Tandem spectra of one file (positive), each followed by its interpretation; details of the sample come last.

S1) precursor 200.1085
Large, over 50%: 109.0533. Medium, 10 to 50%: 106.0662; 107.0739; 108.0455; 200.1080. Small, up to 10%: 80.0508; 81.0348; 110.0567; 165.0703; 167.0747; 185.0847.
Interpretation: Tentatively 3-(4-methylanilino)phenol, Cc1ccc(Nc2cccc(O)c2)cc1 or a related isomer (C13H13NO, [M+H]+). Class: Benzene and substituted derivatives. Eluted at 339 s.
Peak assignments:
- 106.0662 C7H8N+ (C6H6O lost)
- 108.0455 C6H6NO+ (C7H8 lost)
- 200.1080 C13H14NO+ (precursor)

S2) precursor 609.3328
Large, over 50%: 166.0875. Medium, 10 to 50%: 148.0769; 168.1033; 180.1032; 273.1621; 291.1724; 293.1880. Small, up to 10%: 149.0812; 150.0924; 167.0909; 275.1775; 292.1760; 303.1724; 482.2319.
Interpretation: C33H45N4O7+; most likely C33H44N4O7 as [M+H]+. No structure assigned. Class: Tetrapyrroles and derivatives. Eluted at 319 s.
Chance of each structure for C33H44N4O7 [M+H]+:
- CCC1=C(C)C(Cc2[nH]c(Cc3[nH]c(CC4NC(=O)C(C)=C4CCO)c(C)c3CCC(=O)O)c(CCC(=O)O)c2C)NC1=O (10%)
- other (90%)
Peak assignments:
- 148.0769 C9H10NO+
- 150.0924 C9H12NO+
- 166.0875 C9H12NO2+
- 168.1033 C9H14NO2+
- 180.1032 C10H14NO2+
- 273.1621 C16H21N2O2+
- 275.1775 C16H23N2O2+
- 291.1724 C16H23N2O3+
- 293.1880 C16H25N2O3+
- 303.1724 C17H23N2O3+

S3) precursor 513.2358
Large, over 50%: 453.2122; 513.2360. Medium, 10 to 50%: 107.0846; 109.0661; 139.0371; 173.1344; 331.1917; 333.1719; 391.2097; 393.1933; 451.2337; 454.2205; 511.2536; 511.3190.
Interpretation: Precursor loses C2H4O2 to 453.2122, C6H12O6 to 333.1719. Eluted at 340 s.

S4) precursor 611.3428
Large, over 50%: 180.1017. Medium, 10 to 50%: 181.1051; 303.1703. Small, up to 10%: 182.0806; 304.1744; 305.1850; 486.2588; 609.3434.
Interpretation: C33H47N4O7+; most likely C33H46N4O7 as [M+H]+. No structure assigned. Class: Tetrapyrroles and derivatives. Eluted at 307 s.

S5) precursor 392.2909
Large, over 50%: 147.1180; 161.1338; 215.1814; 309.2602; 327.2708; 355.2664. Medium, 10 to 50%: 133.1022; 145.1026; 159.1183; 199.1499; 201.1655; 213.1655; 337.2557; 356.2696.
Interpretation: Low-mass fragments fit 161.1338 C12H17+, 159.1183 C12H15+, 147.1180 C11H15+, 145.1026 C11H13+, 133.1022 C10H13+. Eluted at 361 s.

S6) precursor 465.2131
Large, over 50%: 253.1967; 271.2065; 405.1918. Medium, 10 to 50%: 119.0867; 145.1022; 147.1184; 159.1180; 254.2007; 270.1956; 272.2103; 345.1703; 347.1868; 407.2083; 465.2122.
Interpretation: C22H34NaO9+; most likely C22H34O9 as [M+Na]+. No structure assigned. A better scan would help confirm this. Eluted at 358 s.
Peak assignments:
- 119.0867 C9H11+
- 145.1022 C11H13+
- 147.1184 C11H15+
- 159.1180 C12H15+
- 405.1918 C20H30NaO7+ (C2H4O2 lost)
- 465.2122 C22H34NaO9+ (precursor)

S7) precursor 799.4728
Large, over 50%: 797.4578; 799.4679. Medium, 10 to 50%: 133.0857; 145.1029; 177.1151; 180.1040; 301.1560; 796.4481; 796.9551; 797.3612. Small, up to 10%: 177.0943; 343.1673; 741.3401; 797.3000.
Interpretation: Low-mass fragments fit 145.1029 C11H13+. Eluted at 337 s.

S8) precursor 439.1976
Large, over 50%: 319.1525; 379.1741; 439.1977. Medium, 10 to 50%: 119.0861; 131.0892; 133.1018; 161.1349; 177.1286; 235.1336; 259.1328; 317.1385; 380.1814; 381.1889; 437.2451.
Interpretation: C20H32NaO9+; most likely C20H32O9 as [M+Na]+. No structure assigned. Class: Carboxylic acids and derivatives. A better scan would help confirm this. Eluted at 329 s.
Peak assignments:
- 119.0861 C9H11+
- 133.1018 C10H13+
- 161.1349 C12H17+
- 177.1286 C12H17O+
- 259.1328 C14H20NaO3+
- 319.1525 C16H24NaO5+
- 379.1741 C18H28NaO7+ (C2H4O2 lost)
- 381.1889 C18H30NaO7+ (C2H2O2 lost)
- 439.1977 C20H32NaO9+ (precursor)

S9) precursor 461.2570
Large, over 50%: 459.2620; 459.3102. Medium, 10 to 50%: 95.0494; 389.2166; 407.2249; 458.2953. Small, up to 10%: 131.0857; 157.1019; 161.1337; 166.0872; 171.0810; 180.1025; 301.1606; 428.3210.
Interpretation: Best ion formula, uncertain: C26H37O7+. A better scan would help confirm this. Much of the strong signal is not assigned to this ion. Eluted at 319 s.

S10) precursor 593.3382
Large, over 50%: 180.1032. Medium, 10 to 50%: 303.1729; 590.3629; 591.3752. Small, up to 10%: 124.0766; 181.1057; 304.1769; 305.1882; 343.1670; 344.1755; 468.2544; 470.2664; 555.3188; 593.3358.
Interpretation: Tentatively Urobilinogen, CCC1=C(C)C(Cc2[nH]c(Cc3[nH]c(CC4NC(=O)C(C)=C4CC)c(C)c3CCC(=O)O)c(CCC(=O)O)c2C)NC1=O (C33H44N4O6, [M+H]+). Class: Tetrapyrroles and derivatives. Eluted at 358 s.
Chance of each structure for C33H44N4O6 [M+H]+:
- Urobilinogen, CCC1=C(C)C(Cc2[nH]c(Cc3[nH]c(CC4NC(=O)C(C)=C4CC)c(C)c3CCC(=O)O)c(CCC(=O)O)c2C)NC1=O (62%)
- CCC1=C(C)C(Cc2[nH]c(Cc3[nH]c(CC4NC(=O)C(CC)=C4C)c(C)c3CCC(=O)O)c(CCC(=O)O)c2C)NC1=O (6%)
- other (32%)
Peak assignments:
- 180.1032 C10H14NO2+
- 303.1729 C17H23N2O3+
- 555.3188 C30H43N4O6+ (C3H2 lost)
- 593.3358 C33H45N4O6+ (precursor)

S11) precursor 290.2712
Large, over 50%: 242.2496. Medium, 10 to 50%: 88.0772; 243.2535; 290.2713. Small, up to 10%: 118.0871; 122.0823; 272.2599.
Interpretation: C16H36NO3+; most likely C16H35NO3 as [M+H]+. No structure assigned. Class: Organonitrogen compounds. Eluted at 363 s.
Chance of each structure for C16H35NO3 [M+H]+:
- N,N-bis(2-hydroxyethyl)dodecan-1-amine oxide, CCCCCCCCCCCC[N+]([O-])(CCO)CCO (46%)
- other (54%)
Peak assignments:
- 88.0772 C4H10NO+
- 118.0871 C5H12NO2+
- 242.2496 C15H32NO+ (CH4O2 lost)
- 290.2713 C16H36NO3+ (precursor)

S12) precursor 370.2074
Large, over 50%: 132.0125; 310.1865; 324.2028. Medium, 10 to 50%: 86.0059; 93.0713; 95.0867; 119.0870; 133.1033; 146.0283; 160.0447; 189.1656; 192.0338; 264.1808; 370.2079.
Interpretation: C19H32NO4S+; most likely C19H31NO4S as [M+H]+. No structure assigned. Class: Carboxylic acids and derivatives. Eluted at 343 s.
Peak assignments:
- 86.0059 C3H4NS+
- 93.0713 C7H9+
- 95.0867 C7H11+
- 119.0870 C9H11+
- 132.0125 C4H6NO2S+
- 133.1033 C10H13+
- 146.0283 C5H8NO2S+
- 160.0447 C6H10NO2S+
- 189.1656 C14H21+
- 192.0338 C6H10NO4S+
- 264.1808 C16H26NS+
- 310.1865 C17H28NO2S+ (C2H4O2 lost)
- 324.2028 C18H30NO2S+ (CH2O2 lost)
- 370.2079 C19H32NO4S+ (precursor)

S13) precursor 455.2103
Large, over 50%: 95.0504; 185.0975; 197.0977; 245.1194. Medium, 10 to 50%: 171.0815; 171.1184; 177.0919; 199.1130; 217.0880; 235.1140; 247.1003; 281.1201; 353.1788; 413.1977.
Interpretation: Ion formula C26H31O7+; adduct and structure open. A better scan would help confirm this. Eluted at 318 s.
Peak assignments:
- 95.0504 C6H7O+
- 171.0815 C12H11O+
- 171.1184 C13H15+
- 177.0919 C11H13O2+
- 185.0975 C13H13O+
- 197.0977 C14H13O+
- 199.1130 C14H15O+
- 217.0880 C13H13O3+
- 235.1140 C17H15O+
- 245.1194 C15H17O3+
- 247.1003 C14H15O4+
- 281.1201 C18H17O3+
- 353.1788 C22H25O4+
- 413.1977 C24H29O6+ (C2H2O lost)

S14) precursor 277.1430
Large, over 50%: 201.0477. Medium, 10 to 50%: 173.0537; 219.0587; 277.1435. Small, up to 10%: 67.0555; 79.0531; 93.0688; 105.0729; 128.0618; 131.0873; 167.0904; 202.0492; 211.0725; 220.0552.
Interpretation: Ion formula C14H22NaO4+; adduct and structure open. Another ion of the same compound would help confirm this. Much of the strong signal is not assigned to this ion. Eluted at 336 s.

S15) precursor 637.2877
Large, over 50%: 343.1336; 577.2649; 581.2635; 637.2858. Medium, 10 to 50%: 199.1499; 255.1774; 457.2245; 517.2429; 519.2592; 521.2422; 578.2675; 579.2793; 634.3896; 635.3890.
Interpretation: Best ion formula, uncertain: C30H46NaO13+. Eluted at 386 s.
Peak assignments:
- 199.1499 C15H19+
- 255.1774 C18H23O+
- 457.2245 C24H34NaO7+
- 577.2649 C28H42NaO11+ (C2H4O2 lost)
- 637.2858 C30H46NaO13+ (precursor)

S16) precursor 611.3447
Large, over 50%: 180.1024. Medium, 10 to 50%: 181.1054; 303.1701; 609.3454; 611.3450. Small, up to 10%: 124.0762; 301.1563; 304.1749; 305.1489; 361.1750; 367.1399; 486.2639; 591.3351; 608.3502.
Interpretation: C33H47N4O7+; most likely C33H46N4O7 as [M+H]+. No structure assigned. Class: Tetrapyrroles and derivatives. Eluted at 310 s.
Peak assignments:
- 124.0762 C7H10NO+
- 180.1024 C10H14NO2+
- 301.1563 C17H21N2O3+
- 611.3450 C33H47N4O7+ (precursor)

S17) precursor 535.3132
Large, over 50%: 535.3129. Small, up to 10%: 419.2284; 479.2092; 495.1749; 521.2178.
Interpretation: Best ion formula, uncertain: C30H44N2NaO5+. Another ion of the same compound would help confirm this. Eluted at 324 s.

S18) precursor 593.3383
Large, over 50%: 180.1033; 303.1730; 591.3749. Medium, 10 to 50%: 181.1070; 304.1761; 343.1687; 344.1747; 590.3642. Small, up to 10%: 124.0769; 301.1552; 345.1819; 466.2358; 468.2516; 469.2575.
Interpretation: Tentatively Urobilinogen, CCC1=C(C)C(Cc2[nH]c(Cc3[nH]c(CC4NC(=O)C(C)=C4CC)c(C)c3CCC(=O)O)c(CCC(=O)O)c2C)NC1=O (C33H44N4O6, [M+H]+). Class: Tetrapyrroles and derivatives. Eluted at 351 s.
Chance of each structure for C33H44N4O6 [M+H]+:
- Urobilinogen, CCC1=C(C)C(Cc2[nH]c(Cc3[nH]c(CC4NC(=O)C(C)=C4CC)c(C)c3CCC(=O)O)c(CCC(=O)O)c2C)NC1=O (62%)
- CCC1=C(C)C(Cc2[nH]c(Cc3[nH]c(CC4NC(=O)C(CC)=C4C)c(C)c3CCC(=O)O)c(CCC(=O)O)c2C)NC1=O (6%)
- other (32%)
Peak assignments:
- 124.0769 C7H10NO+
- 180.1033 C10H14NO2+
- 303.1730 C17H23N2O3+

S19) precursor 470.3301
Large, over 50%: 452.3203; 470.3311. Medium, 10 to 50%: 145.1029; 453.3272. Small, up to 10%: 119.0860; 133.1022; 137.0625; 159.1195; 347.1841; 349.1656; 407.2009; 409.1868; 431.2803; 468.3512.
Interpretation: Best ion formula, uncertain: C29H44NO4+. Eluted at 347 s.
Peak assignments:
- 119.0860 C9H11+
- 133.1022 C10H13+
- 145.1029 C11H13+
- 159.1195 C12H15+
- 452.3203 C29H42NO3+ (H2O lost)
- 470.3311 C29H44NO4+ (precursor)

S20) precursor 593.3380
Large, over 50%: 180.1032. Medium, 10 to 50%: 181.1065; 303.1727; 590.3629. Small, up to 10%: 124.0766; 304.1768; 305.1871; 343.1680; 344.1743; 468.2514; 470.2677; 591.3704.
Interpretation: Tentatively Urobilinogen, CCC1=C(C)C(Cc2[nH]c(Cc3[nH]c(CC4NC(=O)C(C)=C4CC)c(C)c3CCC(=O)O)c(CCC(=O)O)c2C)NC1=O (C33H44N4O6, [M+H]+). Class: Tetrapyrroles and derivatives. Eluted at 357 s.
Chance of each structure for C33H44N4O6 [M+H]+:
- Urobilinogen, CCC1=C(C)C(Cc2[nH]c(Cc3[nH]c(CC4NC(=O)C(C)=C4CC)c(C)c3CCC(=O)O)c(CCC(=O)O)c2C)NC1=O (65%)
- CCC1=C(C)C(Cc2[nH]c(Cc3[nH]c(CC4NC(=O)C(CC)=C4C)c(C)c3CCC(=O)O)c(CCC(=O)O)c2C)NC1=O (6%)
- other (29%)
Peak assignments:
- 124.0766 C7H10NO+
- 180.1032 C10H14NO2+
- 303.1727 C17H23N2O3+
- 468.2514 C26H34N3O5+

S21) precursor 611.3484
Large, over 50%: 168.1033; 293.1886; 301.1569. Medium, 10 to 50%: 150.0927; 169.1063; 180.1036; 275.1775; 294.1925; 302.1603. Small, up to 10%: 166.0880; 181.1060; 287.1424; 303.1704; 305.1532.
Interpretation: Best ion formula, uncertain: C33H47N4O7+. A better scan would help confirm this. Eluted at 322 s.
Peak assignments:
- 150.0927 C9H12NO+
- 166.0880 C9H12NO2+
- 168.1033 C9H14NO2+
- 180.1036 C10H14NO2+
- 275.1775 C16H23N2O2+
- 293.1886 C16H25N2O3+
- 301.1569 C17H21N2O3+

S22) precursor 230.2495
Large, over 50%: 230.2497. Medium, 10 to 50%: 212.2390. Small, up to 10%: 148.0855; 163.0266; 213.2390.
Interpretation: C14H32NO+; most likely C14H31NO as [M+H]+. No structure assigned. Eluted at 359 s.
Chance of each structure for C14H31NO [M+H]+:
- 14-aminotetradecan-1-ol, NCCCCCCCCCCCCCCO (33%)
- 12-(dimethylamino)dodecan-6-ol, CCCCCC(O)CCCCCCN(C)C (16%)
- other (51%)
Peak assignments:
- 212.2390 C14H30N+ (H2O lost)
- 230.2497 C14H32NO+ (precursor)

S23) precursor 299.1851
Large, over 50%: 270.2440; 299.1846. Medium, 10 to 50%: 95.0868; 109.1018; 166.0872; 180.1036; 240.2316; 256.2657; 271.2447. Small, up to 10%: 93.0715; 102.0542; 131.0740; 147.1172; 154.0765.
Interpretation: Low-mass fragments fit 95.0868 C7H11+, 93.0715 C7H9+. Eluted at 356 s.

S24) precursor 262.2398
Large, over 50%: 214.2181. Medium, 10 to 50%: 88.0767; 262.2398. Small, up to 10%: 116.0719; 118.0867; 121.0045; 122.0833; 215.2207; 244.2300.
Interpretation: C14H32NO3+; most likely C14H31NO3 as [M+H]+. No structure assigned. Eluted at 316 s.
Chance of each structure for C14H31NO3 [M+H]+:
- N,N-bis(2-hydroxyethyl)decan-1-amine oxide, CCCCCCCCCC[N+]([O-])(CCO)CCO (35%)
- other (65%)
Peak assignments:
- 88.0767 C4H10NO+
- 118.0867 C5H12NO2+
- 214.2181 C13H28NO+ (CH4O2 lost)
- 262.2398 C14H32NO3+ (precursor)

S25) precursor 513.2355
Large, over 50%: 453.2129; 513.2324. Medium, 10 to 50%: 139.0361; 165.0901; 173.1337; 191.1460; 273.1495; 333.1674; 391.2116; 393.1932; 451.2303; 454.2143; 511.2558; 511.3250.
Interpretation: Precursor loses C2H4O2 to 453.2129. Eluted at 339 s.

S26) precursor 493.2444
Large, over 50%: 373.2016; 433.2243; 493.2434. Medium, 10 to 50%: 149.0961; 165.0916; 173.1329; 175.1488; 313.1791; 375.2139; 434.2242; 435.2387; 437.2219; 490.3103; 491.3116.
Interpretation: Precursor loses C2H4O2 to 433.2243, C6H12O6 to 313.1791. Eluted at 385 s.

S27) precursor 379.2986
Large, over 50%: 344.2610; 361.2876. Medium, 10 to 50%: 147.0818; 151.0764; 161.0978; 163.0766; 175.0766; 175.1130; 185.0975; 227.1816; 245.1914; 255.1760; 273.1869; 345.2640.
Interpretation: Best ion formula, uncertain: C22H39N2O3+. Eluted at 330 s.
Peak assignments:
- 147.0818 C10H11O+
- 151.0764 C9H11O2+
- 161.0978 C11H13O+
- 163.0766 C10H11O2+
- 175.0766 C11H11O2+
- 175.1130 C12H15O+
- 185.0975 C13H13O+
- 245.1914 C17H25O+
- 344.2610 C22H34NO2+ (H2O + NH3 lost)
- 361.2876 C22H37N2O2+ (H2O lost)

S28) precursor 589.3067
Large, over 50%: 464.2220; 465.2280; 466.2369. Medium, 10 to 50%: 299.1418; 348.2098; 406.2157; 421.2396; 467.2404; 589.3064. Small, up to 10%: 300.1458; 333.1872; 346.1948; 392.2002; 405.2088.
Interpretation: C33H41N4O6+; most likely C33H40N4O6 as [M+H]+. No structure assigned. Class: Tetrapyrroles and derivatives. Eluted at 314 s.
Chance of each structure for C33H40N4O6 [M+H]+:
- CC=C1C(=CC2=NC(=Cc3[nH]c(CC4NC(=O)C(CC)=C4C)c(C)c3CCC(=O)O)C(CCC(=O)O)=C2C)NC(=O)C1C (in silico) (13%)
- other (87%)
Peak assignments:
- 299.1418 C17H19N2O3+
- 333.1872 C23H25O2+
- 346.1948 C22H24N3O+
- 348.2098 C22H26N3O+
- 465.2280 C28H33O6+
- 589.3064 C33H41N4O6+ (precursor)

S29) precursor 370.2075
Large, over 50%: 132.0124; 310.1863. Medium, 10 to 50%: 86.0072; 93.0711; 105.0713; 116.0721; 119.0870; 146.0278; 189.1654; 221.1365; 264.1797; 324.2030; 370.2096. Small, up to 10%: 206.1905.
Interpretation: C19H32NO4S+; most likely C19H31NO4S as [M+H]+. No structure assigned. Class: Carboxylic acids and derivatives. Eluted at 348 s.
Peak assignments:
- 86.0072 C3H4NS+
- 93.0711 C7H9+
- 105.0713 C8H9+
- 116.0721 C5H10NO2+
- 119.0870 C9H11+
- 132.0124 C4H6NO2S+
- 146.0278 C5H8NO2S+
- 189.1654 C14H21+
- 206.1905 C14H24N+
- 264.1797 C16H26NS+
- 310.1863 C17H28NO2S+ (C2H4O2 lost)
- 324.2030 C18H30NO2S+ (CH2O2 lost)
- 370.2096 C19H32NO4S+ (precursor)

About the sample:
Source: Homo sapiens
Instrument: maXis
Study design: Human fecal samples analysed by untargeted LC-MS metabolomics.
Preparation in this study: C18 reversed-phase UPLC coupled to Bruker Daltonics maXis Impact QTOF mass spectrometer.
Sample metadata: material: feces; method: C18 reversed-phase UPLC, Bruker maXis Impact QTOF
Study: ONR - Human- QTOF
Tags: human, fecal
